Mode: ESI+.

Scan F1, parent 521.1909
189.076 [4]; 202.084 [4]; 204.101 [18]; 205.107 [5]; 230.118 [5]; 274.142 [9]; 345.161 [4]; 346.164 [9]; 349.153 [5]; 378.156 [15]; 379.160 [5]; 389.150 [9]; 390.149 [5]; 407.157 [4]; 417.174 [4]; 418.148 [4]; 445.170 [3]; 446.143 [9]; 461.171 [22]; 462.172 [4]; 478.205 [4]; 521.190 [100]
Mass differences fit C2H4O2 to 461.171, C5H8O4 to 389.150. Formula: undetermined. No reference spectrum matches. It comes off at 2.8 min.

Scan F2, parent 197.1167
95.048 [9] (C6H7O+ loss of C5H10O2); 105.069 [9] (C8H9+ loss of C3H8O3); 107.084 [17] (C8H11+ loss of C3H6O3); 109.103 [6]; 111.078 [6]; 119.086 [11] (C9H11+ loss of C2H6O3); 133.101 [28] (C10H13+ loss of CH2O2 + H2O); 134.073 [6]; 134.103 [7]; 135.116 [38] (C10H15+ loss of CH2O3); 137.099 [5]; 146.073 [8]; 151.109 [12]; 158.038 [6]; 161.095 [13] (C11H13O+ loss of 2 H2O); 167.130 [6]; 171.001 [6]; 179.106 [85] (C11H15O2+ loss of H2O); 180.090 [6]; 180.109 [16]; 181.111 [7]; 197.117 [100] (C11H17O3+ precursor)
Likely Loliolide, CC1(C)CC(O)CC2(C)OC(=O)C=C12 (C11H16O3, [M+H]+). Likely class: Benzofurans. Estimated probability 0.81. It comes off at 2.7 min.
Ranked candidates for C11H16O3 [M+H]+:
Loliolide, CC1(C)CC(O)CC2(C)OC(=O)C=C12 (0.81)
something else (0.19)

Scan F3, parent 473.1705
189.079 [7]; 204.101 [11] (C12H14NO2+); 270.075 [19] (C15H12NO4+); 274.144 [7]; 275.142 [4] (C20H19O+ loss of C7H6N2O5); 294.075 [5] (C17H12NO4+ loss of C10H13NO2); 325.079 [3]; 377.124 [3]; 384.119 [6]; 402.099 [10]; 403.104 [3]; 414.091 [3]; 428.111 [9] (C25H18NO6+ loss of C2H7N); 441.141 [4]; 443.124 [17] (C25H19N2O6+ loss of C2H6); 444.129 [8]; 457.139 [12] (C26H21N2O6+ loss of CH4); 458.147 [38] (C26H22N2O6+•); 459.148 [9]; 460.149 [3]; 471.206 [3]; 473.169 [100] (C27H25N2O6+ precursor)
Tentative composition C27H25N2O6+. Estimated probability 0.81. It comes off at 2.7 min.

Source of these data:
Sample origin: Alcyonacea (coral)
Mass spectrometer: maXis 4G
Preparation in this study: Extracts analysed on a maXis 4G Q-TOF mass spectrometer.
Method: maXis 4G, LC-MS/MS
Material: coral extract
Title: SIO coral
Accession: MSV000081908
